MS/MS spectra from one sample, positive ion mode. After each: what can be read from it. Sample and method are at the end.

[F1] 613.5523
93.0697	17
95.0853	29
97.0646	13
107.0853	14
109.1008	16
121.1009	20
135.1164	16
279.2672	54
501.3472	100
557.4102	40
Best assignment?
Low-mass fragments fit 135.1164 C10H15+, 121.1009 C9H13+, 109.1008 C8H13+, 107.0853 C8H11+, 97.0646 C6H9O+, 95.0853 C7H11+, 93.0697 C7H9+. RT 3637 s.

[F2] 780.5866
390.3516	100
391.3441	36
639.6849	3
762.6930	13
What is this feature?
Best ion formula, uncertain: C45H83NO7P+. RT 3639 s.

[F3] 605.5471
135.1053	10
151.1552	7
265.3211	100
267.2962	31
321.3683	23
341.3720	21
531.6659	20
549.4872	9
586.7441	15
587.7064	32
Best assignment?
The ion is C39H73O4+. A better scan would help confirm this. RT 3640 s.

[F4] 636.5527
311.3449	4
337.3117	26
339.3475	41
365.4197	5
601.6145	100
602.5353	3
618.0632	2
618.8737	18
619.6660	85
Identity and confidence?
Best ion formula, uncertain: C39H74NO5+. A better scan would help confirm this. Some main peaks are unassigned, so the spectrum may be mixed. RT 3642 s.

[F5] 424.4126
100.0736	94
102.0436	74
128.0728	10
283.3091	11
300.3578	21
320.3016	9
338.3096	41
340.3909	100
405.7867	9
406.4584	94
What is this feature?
Best ion formula, uncertain: C27H54NO2+. A better scan would help confirm this. RT 3643 s.

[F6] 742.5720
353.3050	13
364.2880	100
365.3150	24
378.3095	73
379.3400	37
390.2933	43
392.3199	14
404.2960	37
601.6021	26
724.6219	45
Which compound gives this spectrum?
The ion is C42H81NO7P+. A better scan would help confirm this. RT 3645 s.

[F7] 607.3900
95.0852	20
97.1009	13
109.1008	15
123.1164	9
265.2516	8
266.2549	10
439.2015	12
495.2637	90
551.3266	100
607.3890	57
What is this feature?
Mass differences fit C4H8 to 551.3266. Likely formula C38H55O4P ([M+H]+, ion C38H56O4P+). Estimated probability 0.81. RT 3652 s.
Possible structures for C38H55O4P [M+H]+ (probability): CC(C)(C)c1ccc(OP(=O)(Oc2ccc(C(C)(C)C)cc2C(C)(C)C)Oc2ccc(C(C)(C)C)cc2C(C)(C)C)cc1 (in silico) 15% | (2-tert-butylphenyl) bis(2,4-ditert-butylphenyl) phosphate, CC(C)(C)c1ccc(OP(=O)(Oc2ccccc2C(C)(C)C)Oc2ccc(C(C)(C)C)cc2C(C)(C)C)c(C(C)(C)C)c1 6% | something else 79%

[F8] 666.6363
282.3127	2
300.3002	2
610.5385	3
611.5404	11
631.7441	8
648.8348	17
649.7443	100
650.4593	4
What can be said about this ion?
Best ion formula, uncertain: C42H84NO4+. Some main peaks are unassigned, so the spectrum may be mixed. RT 3659 s.

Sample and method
Sample origin: Homo sapiens
Mass spectrometer: LTQ Orbitrap Velos
Preparation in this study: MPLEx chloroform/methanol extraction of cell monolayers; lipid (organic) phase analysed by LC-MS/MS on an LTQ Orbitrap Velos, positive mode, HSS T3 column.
Study design: Lipidomics of primary human airway epithelial cells infected with icMERS-CoV or mock-infected, sampled over a 0-48 h time course. The study asks how the host lipid profile changes during coronavirus infection.
Material: primary human airway epithelial cells
Treatment: icMERS-CoV infection
Method: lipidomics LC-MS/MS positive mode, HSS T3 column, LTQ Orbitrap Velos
Time: 24 h
Title: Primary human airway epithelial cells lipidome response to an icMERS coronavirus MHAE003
